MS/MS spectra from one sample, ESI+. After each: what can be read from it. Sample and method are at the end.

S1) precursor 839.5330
- +++ [> 30 %]: 839.534 [precursor]
- ++ [10–30 %]: 89.060 [C4H9O2+],227.201 [C14H27O2+],228.204
- + [≤ 10 %]: 74.956,87.044 [C4H7O2+],90.063,133.086,229.207,230.868,269.718,384.288,586.568,639.362,761.132
Annotation: Tentative composition C40H80NaO16+. (p = 0.69). Elutes at 6.5 min.

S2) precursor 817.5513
- +++ [> 30 %]: 227.201 [C14H27O2+]
- ++ [10–30 %]: 89.060 [C4H9O2+],133.086
- + [≤ 10 %]: 57.070,87.044,177.112,228.204
Annotation: Tentatively CCCCCCCCCCCC(=O)OCCOCCOCCOCCOCCOCCOCCOCCOCCOCCOCCOCCOCCOCCO or a related isomer (C40H80O16, [M+H]+). (p = 0.66). Elutes at 6.5 min.
Chance of each structure for C40H80O16 [M+H]+: CCCCCCCCCCCC(=O)OCCOCCOCCOCCOCCOCCOCCOCCOCCOCCOCCOCCOCCOCCO (0.66) | none of these (0.34)

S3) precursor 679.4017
- +++ [> 30 %]: 89.060 [C4H9O2+],133.086,679.405 [precursor]
- ++ [10–30 %]: 71.086 [C5H11+],87.044 [C4H7O2+],121.065 [C8H9O+],177.112
- + [≤ 10 %]: 57.070 [C4H9+],73.029 [C3H5O2+],73.065 [C4H9O+],80.055,85.101 [C6H13+],90.063,131.070 [C6H11O3+],147.080 [C10H11O+],221.138 [C10H21O5+],247.205 [C17H27O+],291.232 [C19H31O2+]
Annotation: Tentative composition C35H60NaO11+. This ion alone may not settle the call. (p = 0.63). Elutes at 6.6 min.

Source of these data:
Sample origin: Homo sapiens
Acquired on: Q Exactive
Study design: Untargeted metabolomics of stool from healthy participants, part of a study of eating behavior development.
Clinical group: healthy
Extract: ethanol-water (9:1)
Material: stool
Method: C18 RP-UHPLC, Q Exactive, positive mode
Project: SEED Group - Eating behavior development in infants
